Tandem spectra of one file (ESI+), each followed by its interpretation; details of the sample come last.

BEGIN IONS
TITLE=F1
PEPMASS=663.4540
220.1266 26
222.1061 16
318.2381 17
439.2032 14 C26H32O4P+
495.2664 100 C30H40O4P+
496.2700 31
551.3295 85 C34H48O4P+
552.3328 32
607.3922 29 C38H56O4P+ (C4H8 lost)
608.3961 14
END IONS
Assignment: Likely Tris(2,4-di-tert-butylphenyl)phosphate, CC(C)(C)c1ccc(OP(=O)(Oc2ccc(C(C)(C)C)cc2C(C)(C)C)Oc2ccc(C(C)(C)C)cc2C(C)(C)C)c(C(C)(C)C)c1 (C42H63O4P, [M+H]+). Likely class: Organic phosphoric acids and derivatives. (p = 0.80). RT 699 s.
Possible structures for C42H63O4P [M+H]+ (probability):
- Tris(2,4-di-tert-butylphenyl)phosphate, CC(C)(C)c1ccc(OP(=O)(Oc2ccc(C(C)(C)C)cc2C(C)(C)C)Oc2ccc(C(C)(C)C)cc2C(C)(C)C)c(C(C)(C)C)c1 80%
- other 20%

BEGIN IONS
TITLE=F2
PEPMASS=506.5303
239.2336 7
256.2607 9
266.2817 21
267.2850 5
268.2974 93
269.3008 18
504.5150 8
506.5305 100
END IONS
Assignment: Ion formula probably C34H68NO+. RT 709 s.

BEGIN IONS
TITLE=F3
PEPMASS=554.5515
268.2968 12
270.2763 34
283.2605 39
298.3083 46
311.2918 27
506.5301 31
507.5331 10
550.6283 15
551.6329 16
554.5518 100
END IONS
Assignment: The ion is C35H72NO3+. RT 710 s.

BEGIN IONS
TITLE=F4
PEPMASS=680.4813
495.2667 48 C30H40O4P+
496.2699 16
551.3297 100 C34H48O4P+
552.3329 36
553.3362 7
607.3924 83 C38H56O4P+ (C4H11N lost)
608.3958 35
609.3987 8
663.4552 27 C42H64O4P+ (NH3 lost)
664.4590 12
END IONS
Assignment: Likely Tris(2,4-di-tert-butylphenyl)phosphate, CC(C)(C)c1ccc(OP(=O)(Oc2ccc(C(C)(C)C)cc2C(C)(C)C)Oc2ccc(C(C)(C)C)cc2C(C)(C)C)c(C(C)(C)C)c1 (C42H63O4P, [M+NH4]+). Likely class: Organic phosphoric acids and derivatives. (p = 0.80). RT 716 s.
Possible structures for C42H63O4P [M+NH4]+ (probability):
- Tris(2,4-di-tert-butylphenyl)phosphate, CC(C)(C)c1ccc(OP(=O)(Oc2ccc(C(C)(C)C)cc2C(C)(C)C)Oc2ccc(C(C)(C)C)cc2C(C)(C)C)c(C(C)(C)C)c1 80%
- other 20%

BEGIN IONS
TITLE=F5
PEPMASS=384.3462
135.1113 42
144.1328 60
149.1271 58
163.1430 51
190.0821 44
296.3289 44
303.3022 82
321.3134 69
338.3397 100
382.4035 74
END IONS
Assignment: Ion formula probably C23H46NO3+. This scan alone may not settle the call. Some main peaks are unassigned, so the spectrum may be mixed. RT 721 s.

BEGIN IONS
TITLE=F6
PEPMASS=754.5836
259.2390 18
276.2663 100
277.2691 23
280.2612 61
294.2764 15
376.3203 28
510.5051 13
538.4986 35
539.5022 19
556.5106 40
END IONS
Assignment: The ion is C43H80NO9+. RT 725 s.

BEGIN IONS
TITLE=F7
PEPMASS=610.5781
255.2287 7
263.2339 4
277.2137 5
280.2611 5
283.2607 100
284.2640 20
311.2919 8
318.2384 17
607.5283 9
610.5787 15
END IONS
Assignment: Ion formula probably C38H76NO4+. RT 727 s.

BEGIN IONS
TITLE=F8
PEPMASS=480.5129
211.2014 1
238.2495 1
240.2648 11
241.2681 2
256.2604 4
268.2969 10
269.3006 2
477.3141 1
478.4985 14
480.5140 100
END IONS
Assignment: Ion formula probably C32H66NO+. RT 749 s.

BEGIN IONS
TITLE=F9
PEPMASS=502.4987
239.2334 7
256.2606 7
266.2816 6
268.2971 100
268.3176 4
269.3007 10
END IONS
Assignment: Ion formula probably C32H65NNaO+. This ion alone may not settle the call. Some main peaks are unassigned, so the spectrum may be mixed. RT 755 s.

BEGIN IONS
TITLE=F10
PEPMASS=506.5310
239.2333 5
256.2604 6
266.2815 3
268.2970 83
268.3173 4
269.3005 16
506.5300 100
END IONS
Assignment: Ion formula probably C34H68NO+. RT 757 s.

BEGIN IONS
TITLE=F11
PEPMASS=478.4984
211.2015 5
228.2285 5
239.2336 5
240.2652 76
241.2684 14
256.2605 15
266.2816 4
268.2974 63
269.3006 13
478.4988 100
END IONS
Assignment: Ion formula probably C32H64NO+. RT 759 s.

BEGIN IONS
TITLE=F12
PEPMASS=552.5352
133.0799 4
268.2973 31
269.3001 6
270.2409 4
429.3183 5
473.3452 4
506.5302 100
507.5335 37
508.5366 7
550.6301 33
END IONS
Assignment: Likely formula C35H69NO3 ([M+H]+, ion C35H70NO3+). RT 782 s.

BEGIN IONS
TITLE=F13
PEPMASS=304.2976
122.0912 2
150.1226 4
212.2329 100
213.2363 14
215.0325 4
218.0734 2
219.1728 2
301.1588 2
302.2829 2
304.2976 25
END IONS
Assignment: Ion formula probably C21H38N+. This scan alone may not settle the call. Some main peaks are unassigned, so the spectrum may be mixed. RT 842 s.

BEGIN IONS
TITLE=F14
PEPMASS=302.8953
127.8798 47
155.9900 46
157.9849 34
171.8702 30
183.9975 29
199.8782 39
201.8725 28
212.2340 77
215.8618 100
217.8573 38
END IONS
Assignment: Likely inorganic or metal-containing ion. (p = 0.80). RT 851 s.

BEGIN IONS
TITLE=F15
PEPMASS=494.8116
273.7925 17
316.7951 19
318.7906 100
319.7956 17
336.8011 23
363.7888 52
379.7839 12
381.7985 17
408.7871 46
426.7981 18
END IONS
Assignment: Likely inorganic or metal-containing ion. (p = 0.80). RT 856 s.

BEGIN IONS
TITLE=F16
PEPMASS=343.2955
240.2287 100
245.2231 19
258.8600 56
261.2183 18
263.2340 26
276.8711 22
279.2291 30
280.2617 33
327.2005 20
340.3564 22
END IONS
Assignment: Ion formula probably C19H39N2O3+. Some main peaks are unassigned, so the spectrum may be mixed. RT 860 s.

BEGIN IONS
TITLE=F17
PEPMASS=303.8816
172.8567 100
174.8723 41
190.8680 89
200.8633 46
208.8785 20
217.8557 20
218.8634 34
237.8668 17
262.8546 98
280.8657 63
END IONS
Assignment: Likely inorganic or metal-containing ion. (p = 0.80). RT 864 s.

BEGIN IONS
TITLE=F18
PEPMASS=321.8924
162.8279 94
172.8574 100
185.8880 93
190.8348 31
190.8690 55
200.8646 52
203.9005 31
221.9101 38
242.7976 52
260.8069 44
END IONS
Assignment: Likely inorganic or metal-containing ion. (p = 0.65). RT 870 s.

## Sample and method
Organism or sample type: Aspergillus fumigatus
Mass spectrometer: impact II
Strain: CBS144.89
Medium: AF6
Study: Aspergillus fumigatus CBS144.89 in different media
